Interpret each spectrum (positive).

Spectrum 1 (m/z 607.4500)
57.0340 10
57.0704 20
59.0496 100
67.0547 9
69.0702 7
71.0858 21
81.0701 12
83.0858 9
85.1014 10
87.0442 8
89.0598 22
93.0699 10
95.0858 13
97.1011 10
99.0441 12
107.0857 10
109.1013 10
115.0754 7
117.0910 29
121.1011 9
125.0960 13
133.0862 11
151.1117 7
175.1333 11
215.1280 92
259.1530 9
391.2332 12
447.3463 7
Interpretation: By mass alone: 109.1013 C8H13+, 107.0857 C8H11+, 97.1011 C7H13+, 95.0858 C7H11+, 93.0699 C7H9+, 89.0598 C4H9O2+, 87.0442 C4H7O2+, 85.1014 C6H13+, 83.0858 C6H11+, 81.0701 C6H9+, 71.0858 C5H11+, 69.0702 C5H9+, 67.0547 C5H7+, 59.0496 C3H7O+, 57.0704 C4H9+, 57.0340 C3H5O+. Often a marker: 89.0598 (polyethylene glycol unit); isomers are possible. Formula: undetermined. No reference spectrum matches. Retention time: 5.1 min.

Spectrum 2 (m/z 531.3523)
55.0548 22 C4H7+
57.0704 66 C4H9+
67.0546 25 C5H7+
69.0702 16 C5H9+
71.0858 22 C5H11+
79.0544 16 C6H7+
81.0700 29 C6H9+
83.0857 32 C6H11+
87.0442 20 C4H7O2+
89.0597 37 C4H9O2+
95.0856 30 C7H11+
97.1013 76 C7H13+
107.0856 32 C8H11+
109.1012 30 C8H13+
125.0961 100
127.1118 36 C8H15O+
133.0858 20
133.1010 18
153.0910 21 C9H13O2+
171.1018 25 C9H15O3+
189.1121 73 C9H17O4+
201.1484 36 C11H21O3+
227.1279 77 C12H19O4+
245.1380 38 C12H21O5+
343.2486 22 C19H35O5+
369.2274 25 C20H33O6+
371.2432 34 C20H35O6+
387.2380 23 C20H35O7+
Interpretation: Tentative composition C28H51O9+. Retention time: 4.4 min.

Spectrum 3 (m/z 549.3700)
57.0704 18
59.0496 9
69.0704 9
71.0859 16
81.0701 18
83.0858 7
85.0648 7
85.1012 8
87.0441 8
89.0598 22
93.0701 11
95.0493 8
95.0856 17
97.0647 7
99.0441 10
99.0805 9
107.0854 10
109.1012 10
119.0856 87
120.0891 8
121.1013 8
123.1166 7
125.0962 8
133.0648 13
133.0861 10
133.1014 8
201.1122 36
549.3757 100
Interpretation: By mass alone: 123.1166 C9H15+, 119.0856 C9H11+, 109.1012 C8H13+, 107.0854 C8H11+, 95.0856 C7H11+, 95.0493 C6H7O+, 93.0701 C7H9+, 89.0598 C4H9O2+, 87.0441 C4H7O2+, 85.1012 C6H13+, 83.0858 C6H11+, 81.0701 C6H9+, 71.0859 C5H11+, 69.0704 C5H9+, 59.0496 C3H7O+, 57.0704 C4H9+. Often a marker: 89.0598 (polyethylene glycol unit); isomers are possible. Formula: undetermined. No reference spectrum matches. Retention time: 5.1 min.

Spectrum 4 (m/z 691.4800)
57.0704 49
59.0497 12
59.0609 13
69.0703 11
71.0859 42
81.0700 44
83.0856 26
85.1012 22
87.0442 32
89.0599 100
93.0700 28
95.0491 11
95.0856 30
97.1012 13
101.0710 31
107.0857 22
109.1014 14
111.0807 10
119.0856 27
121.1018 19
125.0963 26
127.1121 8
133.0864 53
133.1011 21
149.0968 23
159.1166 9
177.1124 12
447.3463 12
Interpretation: By mass alone: 159.1166 C12H15+, 127.1121 C8H15O+, 119.0856 C9H11+, 111.0807 C7H11O+, 109.1014 C8H13+, 107.0857 C8H11+, 101.0710 C4H9N2O+, 97.1012 C7H13+, 95.0856 C7H11+, 93.0700 C7H9+, 89.0599 C4H9O2+, 87.0442 C4H7O2+, 85.1012 C6H13+, 83.0856 C6H11+, 81.0700 C6H9+, 71.0859 C5H11+, 69.0703 C5H9+, 59.0609 C2H7N2+, 59.0497 C3H7O+, 57.0704 C4H9+. Often a marker: 89.0599 (polyethylene glycol unit); isomers are possible. Formula: undetermined. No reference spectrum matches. Retention time: 5.3 min.

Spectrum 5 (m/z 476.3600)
55.0547 7 C4H7+
57.0704 48 C4H9+
67.0546 7 C5H7+
69.0702 10 C5H9+
71.0859 26 C5H11+
81.0700 12 C6H9+
83.0855 10 C6H11+
93.0699 10 C7H9+
95.0855 16 C7H11+
97.1012 20 C7H13+
99.0804 30 C6H11O+
107.0857 16 C8H11+
109.1012 24 C8H13+
121.1011 8
125.0962 36
127.0389 15 C6H7O3+
127.1119 27 C8H15O+
143.1067 7 C8H15O2+
149.1326 10 C11H17+
171.1022 8 C9H15O3+
189.1121 28 C9H17O4+
199.0237 50
201.1484 100 C11H21O3+
202.1521 10
217.0346 15
315.2167 25 C17H31O5+
441.3217 58 C25H45O6+
442.3243 18
Interpretation: Tentative composition C25H50NO7+. Another ion of the same compound would help confirm this. Estimated probability 0.61. Retention time: 5.1 min.

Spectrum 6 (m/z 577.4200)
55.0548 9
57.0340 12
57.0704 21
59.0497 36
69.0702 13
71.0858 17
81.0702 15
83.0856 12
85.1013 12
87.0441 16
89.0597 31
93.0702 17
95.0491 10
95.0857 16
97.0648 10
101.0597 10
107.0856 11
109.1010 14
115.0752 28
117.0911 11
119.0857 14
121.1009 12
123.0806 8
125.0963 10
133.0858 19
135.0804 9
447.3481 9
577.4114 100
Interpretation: By mass alone: 119.0857 C9H11+, 109.1010 C8H13+, 107.0856 C8H11+, 95.0857 C7H11+, 93.0702 C7H9+, 89.0597 C4H9O2+, 87.0441 C4H7O2+, 85.1013 C6H13+, 83.0856 C6H11+, 81.0702 C6H9+, 71.0858 C5H11+, 69.0702 C5H9+, 59.0497 C3H7O+, 57.0704 C4H9+, 57.0340 C3H5O+, 55.0548 C4H7+. Often a marker: 89.0597 (polyethylene glycol unit); isomers are possible. Formula: undetermined. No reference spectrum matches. Retention time: 5.2 min.

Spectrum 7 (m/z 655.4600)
57.0339 23 C3H5O+
57.0705 33 C4H9+
59.0496 100 C3H7O+
71.0858 31 C5H11+
73.0286 23 C3H5O2+
81.0701 32 C6H9+
85.1014 19 C6H13+
87.0442 54 C4H7O2+
89.0598 88 C4H9O2+
93.0700 21 C7H9+
95.0854 33 C7H11+
97.0648 17 C6H9O+
99.0441 18 C5H7O2+
99.0805 18 C6H11O+
107.0856 30 C8H11+
109.0649 17 C7H9O+
109.1015 22 C8H13+
111.0804 21 C7H11O+
115.0754 17 C6H11O2+
117.0912 25 C6H13O2+
121.1010 24
125.0962 21
133.0859 57
135.1170 18 C10H15+
151.1111 22 C10H15O+
167.1066 20 C10H15O2+
183.1014 19 C10H15O3+
655.4582 52 C33H67O12+ (precursor)
Interpretation: Tentative composition C33H67O12+. Another ion of the same compound would help confirm this. Estimated probability 0.60. Retention time: 5.3 min.

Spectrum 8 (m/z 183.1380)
55.0548 11 C4H7+
57.0704 17 C4H9+
67.0546 11 C5H7+
68.9974 7 C3HO2+
69.0702 11 C5H9+
71.0131 51 C3H3O2+
71.0494 7 C4H7O+
72.9373 7
81.0700 20 C6H9+
85.0648 9 C5H9O+
93.0699 15 C7H9+
95.0491 11 C6H7O+
95.0856 22 C7H11+
97.0648 14 C6H9O+
99.0440 19 C5H7O2+
109.1013 6 C8H13+
113.0597 20 C6H9O2+
113.9637 72
123.0440 11
123.0804 16
125.0597 24 C7H9O2+
127.0753 12 C7H11O2+
131.9743 26
137.0960 13 C9H13O+
141.9586 16
159.9693 15
165.0910 20
183.1380 100 C11H19O2+ (precursor)
Interpretation: Likely formula C11H18O2 ([M+H]+, ion C11H19O2+). Estimated probability 0.74. Retention time: 4.5 min.

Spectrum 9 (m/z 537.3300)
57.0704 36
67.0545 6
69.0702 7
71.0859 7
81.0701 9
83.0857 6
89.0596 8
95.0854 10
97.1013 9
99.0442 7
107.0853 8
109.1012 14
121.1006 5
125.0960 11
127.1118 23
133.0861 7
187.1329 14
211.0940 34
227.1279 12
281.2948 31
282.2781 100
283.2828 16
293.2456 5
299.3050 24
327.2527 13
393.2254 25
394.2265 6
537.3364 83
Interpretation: By mass alone: 109.1012 C8H13+, 107.0853 C8H11+, 97.1013 C7H13+, 95.0854 C7H11+, 89.0596 C4H9O2+, 83.0857 C6H11+, 81.0701 C6H9+, 71.0859 C5H11+, 69.0702 C5H9+, 67.0545 C5H7+, 57.0704 C4H9+. Formula: undetermined. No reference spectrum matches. Retention time: 5.2 min.

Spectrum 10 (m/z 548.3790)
55.0548 18 C4H7+
57.0704 62 C4H9+
67.0546 17 C5H7+
71.0859 22 C5H11+
79.0545 11 C6H7+
83.0857 21 C6H11+
85.1013 14 C6H13+
87.0442 12 C4H7O2+
89.0598 47 C4H9O2+
97.1012 65 C7H13+
107.0856 25 C8H11+
109.1013 18 C8H13+
121.0648 11 C8H9O+
125.0961 100
127.1118 44 C8H15O+
133.0859 24
143.1067 13 C8H15O2+
153.0910 11 C9H13O2+
171.1016 19 C9H15O3+
189.1121 77 C9H17O4+
201.1485 43 C11H21O3+
227.1280 66 C12H19O4+
245.1382 22 C12H21O5+
343.2481 43 C19H35O5+
369.2274 35
371.2429 49 C20H35O6+
387.2377 44 C20H35O7+
513.3422 21 C28H49O8+
Interpretation: Tentative composition C28H54NO9+. Retention time: 4.4 min.

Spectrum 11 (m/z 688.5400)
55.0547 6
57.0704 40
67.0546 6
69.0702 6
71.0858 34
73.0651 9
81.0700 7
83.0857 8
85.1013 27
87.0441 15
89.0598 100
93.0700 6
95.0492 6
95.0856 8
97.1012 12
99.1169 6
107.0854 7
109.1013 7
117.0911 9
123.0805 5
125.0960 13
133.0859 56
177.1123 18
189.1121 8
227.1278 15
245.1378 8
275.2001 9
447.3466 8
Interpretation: By mass alone: 109.1013 C8H13+, 107.0854 C8H11+, 99.1169 C7H15+, 97.1012 C7H13+, 95.0856 C7H11+, 93.0700 C7H9+, 89.0598 C4H9O2+, 87.0441 C4H7O2+, 85.1013 C6H13+, 83.0857 C6H11+, 81.0700 C6H9+, 73.0651 C4H9O+, 71.0858 C5H11+, 69.0702 C5H9+, 67.0546 C5H7+, 57.0704 C4H9+, 55.0547 C4H7+. Often a marker: 89.0598 (polyethylene glycol unit); isomers are possible. Formula: undetermined. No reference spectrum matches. Retention time: 4.5 min.

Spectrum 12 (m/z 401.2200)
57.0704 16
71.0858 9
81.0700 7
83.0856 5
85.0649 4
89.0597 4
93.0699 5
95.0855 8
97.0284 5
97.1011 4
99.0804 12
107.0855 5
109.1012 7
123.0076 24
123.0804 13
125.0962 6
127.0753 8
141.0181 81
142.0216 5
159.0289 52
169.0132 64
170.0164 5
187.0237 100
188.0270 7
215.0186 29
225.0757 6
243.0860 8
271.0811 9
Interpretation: By mass alone: 109.1012 C8H13+, 107.0855 C8H11+, 95.0855 C7H11+, 83.0856 C6H11+, 81.0700 C6H9+, 71.0858 C5H11+, 57.0704 C4H9+. Formula: undetermined. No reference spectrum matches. Retention time: 4.4 min.

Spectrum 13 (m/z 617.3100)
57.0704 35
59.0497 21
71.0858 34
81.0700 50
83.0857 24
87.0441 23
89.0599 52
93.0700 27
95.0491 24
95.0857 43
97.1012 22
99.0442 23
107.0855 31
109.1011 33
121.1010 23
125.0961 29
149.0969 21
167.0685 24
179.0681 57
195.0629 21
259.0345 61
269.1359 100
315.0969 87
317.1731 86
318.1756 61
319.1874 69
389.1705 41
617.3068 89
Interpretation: By mass alone: 109.1011 C8H13+, 107.0855 C8H11+, 97.1012 C7H13+, 95.0857 C7H11+, 93.0700 C7H9+, 89.0599 C4H9O2+, 87.0441 C4H7O2+, 83.0857 C6H11+, 81.0700 C6H9+, 71.0858 C5H11+, 59.0497 C3H7O+, 57.0704 C4H9+. Often a marker: 89.0599 (polyethylene glycol unit); isomers are possible. Formula: undetermined. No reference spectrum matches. Retention time: 5.2 min.

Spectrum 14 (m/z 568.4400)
57.0338 10 C3H5O+
57.0704 36 C4H9+
59.0496 35 C3H7O+
59.0608 26
67.0547 9 C5H7+
69.0703 12 C5H9+
71.0858 34 C5H11+
81.0702 20 C6H9+
85.1014 24 C6H13+
87.0442 100 C4H7O2+
89.0598 69 C4H9O2+
93.0697 10 C7H9+
95.0856 22 C7H11+
97.0648 14 C6H9O+
99.0440 16 C5H7O2+
101.0709 14
107.0857 11 C8H11+
109.1012 14 C8H13+
115.0754 27 C6H11O2+
117.0908 12 C6H13O2+
131.0704 11 C6H11O3+
133.0860 36
133.1011 12
149.0965 11
167.1074 11 C10H15O2+
177.1129 10 C8H17O4+
209.1173 18 C12H17O3+
447.3476 12
Interpretation: Tentative composition C29H62NO9+. Estimated probability 0.68. Retention time: 5.1 min.
Chance of each structure for C29H58O9 [M+NH4]+: CCCCCCCCCCCCCOCCOCCOCCOCCOCCOCCOCCC(=O)OC: 38% | none of these: 62%

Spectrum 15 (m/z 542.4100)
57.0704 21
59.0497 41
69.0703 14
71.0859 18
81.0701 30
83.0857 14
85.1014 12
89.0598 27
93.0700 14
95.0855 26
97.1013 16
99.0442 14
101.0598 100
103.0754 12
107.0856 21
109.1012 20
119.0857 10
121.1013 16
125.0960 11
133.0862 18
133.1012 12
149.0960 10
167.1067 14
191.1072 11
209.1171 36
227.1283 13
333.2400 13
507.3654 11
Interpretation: By mass alone: 119.0857 C9H11+, 109.1012 C8H13+, 107.0856 C8H11+, 97.1013 C7H13+, 95.0855 C7H11+, 93.0700 C7H9+, 89.0598 C4H9O2+, 85.1014 C6H13+, 83.0857 C6H11+, 81.0701 C6H9+, 71.0859 C5H11+, 69.0703 C5H9+, 59.0497 C3H7O+, 57.0704 C4H9+. Often a marker: 89.0598 (polyethylene glycol unit); isomers are possible. Formula: undetermined. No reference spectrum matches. Retention time: 5.1 min.

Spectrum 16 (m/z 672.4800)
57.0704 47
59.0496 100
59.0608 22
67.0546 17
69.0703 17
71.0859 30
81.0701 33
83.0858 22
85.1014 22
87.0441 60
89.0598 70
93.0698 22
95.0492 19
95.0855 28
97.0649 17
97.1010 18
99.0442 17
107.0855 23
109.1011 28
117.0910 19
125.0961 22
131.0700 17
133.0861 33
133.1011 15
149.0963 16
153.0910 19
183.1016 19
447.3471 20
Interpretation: By mass alone: 109.1011 C8H13+, 107.0855 C8H11+, 97.1010 C7H13+, 95.0855 C7H11+, 93.0698 C7H9+, 89.0598 C4H9O2+, 87.0441 C4H7O2+, 85.1014 C6H13+, 83.0858 C6H11+, 81.0701 C6H9+, 71.0859 C5H11+, 69.0703 C5H9+, 67.0546 C5H7+, 59.0608 C2H7N2+, 59.0496 C3H7O+, 57.0704 C4H9+. Often a marker: 89.0598 (polyethylene glycol unit); isomers are possible. Formula: undetermined. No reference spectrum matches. Retention time: 5.3 min.

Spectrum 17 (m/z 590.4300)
57.0704 34 C4H9+
71.0859 30 C5H11+
81.0701 15 C6H9+
85.1013 20 C6H13+
87.0442 16 C4H7O2+
89.0598 100
93.0700 15 C7H9+
97.1012 22 C7H13+
109.1012 12 C8H13+
121.0648 21 C8H9O+
121.1013 17
125.0961 29
127.1118 15 C8H15O+
133.0860 64
139.1118 25 C9H15O+
165.0911 17 C10H13O2+
177.1124 16
189.1122 23 C9H17O4+
203.1277 24 C10H19O4+
227.1279 41 C12H19O4+
241.1435 41 C13H21O4+
247.2058 15 C17H27O+
291.2314 22 C19H31O2+
371.2430 26 C20H35O6+
385.2587 21 C21H37O6+
411.2378 26
429.2483 16
555.3515 11
Interpretation: Tentative composition C31H60NO9+. A better scan would help confirm this. Estimated probability 0.56. Retention time: 4.5 min.
Chance of each structure for C31H56O9 [M+NH4]+: CCCCCCCCCc1ccc(OCCOCCOCCOCCOCCOCCOCCOCCO)cc1: 12% | CCCCCCC(C)(C)c1ccc(OCCOCCOCCOCCOCCOCCOCCOCCO)cc1: 3% | none of these: 85%

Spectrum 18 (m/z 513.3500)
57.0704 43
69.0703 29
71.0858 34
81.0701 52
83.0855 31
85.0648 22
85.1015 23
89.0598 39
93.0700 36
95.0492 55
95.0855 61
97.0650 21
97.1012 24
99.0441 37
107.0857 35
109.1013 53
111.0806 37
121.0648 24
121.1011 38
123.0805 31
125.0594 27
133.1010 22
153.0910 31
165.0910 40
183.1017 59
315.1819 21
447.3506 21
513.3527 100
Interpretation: By mass alone: 109.1013 C8H13+, 107.0857 C8H11+, 97.1012 C7H13+, 97.0650 C6H9O+, 95.0855 C7H11+, 93.0700 C7H9+, 89.0598 C4H9O2+, 85.1015 C6H13+, 83.0855 C6H11+, 81.0701 C6H9+, 71.0858 C5H11+, 69.0703 C5H9+, 57.0704 C4H9+. Often a marker: 89.0598 (polyethylene glycol unit); isomers are possible. Formula: undetermined. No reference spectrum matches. Retention time: 5.2 min.

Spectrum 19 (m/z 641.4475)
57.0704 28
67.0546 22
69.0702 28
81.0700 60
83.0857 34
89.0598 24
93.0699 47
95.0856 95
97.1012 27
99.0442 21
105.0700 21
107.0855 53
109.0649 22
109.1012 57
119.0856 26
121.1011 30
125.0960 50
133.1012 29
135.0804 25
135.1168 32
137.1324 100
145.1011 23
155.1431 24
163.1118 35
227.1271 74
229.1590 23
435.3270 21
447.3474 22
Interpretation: Ranked ion formulas (unconfirmed): C32H65O12+, score 0.53. If right, neutral C32H64O12, [M+H]+. Under C32H65O12+: fragment formulas: 229.1590 C16H21O+, 227.1271 C12H19O4+, 163.1118 C11H15O+, 155.1431 C10H19O+, 145.1011 C11H13+, 137.1324 C10H17+, 135.1168 C10H15+, 119.0856 C9H11+, 109.1012 C8H13+, 109.0649 C7H9O+, 107.0855 C8H11+, 105.0700 C8H9+, 99.0442 C5H7O2+, 97.1012 C7H13+, 95.0856 C7H11+, 93.0699 C7H9+, 89.0598 C4H9O2+, 83.0857 C6H11+, 81.0700 C6H9+, 69.0702 C5H9+, 67.0546 C5H7+, 57.0704 C4H9+. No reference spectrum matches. Retention time: 4.2 min.

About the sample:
Organism or sample type: Homo sapiens
Acquired on: Q Exactive
Sample: extract: ethanol-water (9:1); material: arm skin swab; time: day 4; method: C18 reverse phase, positive ESI, Q Exactive
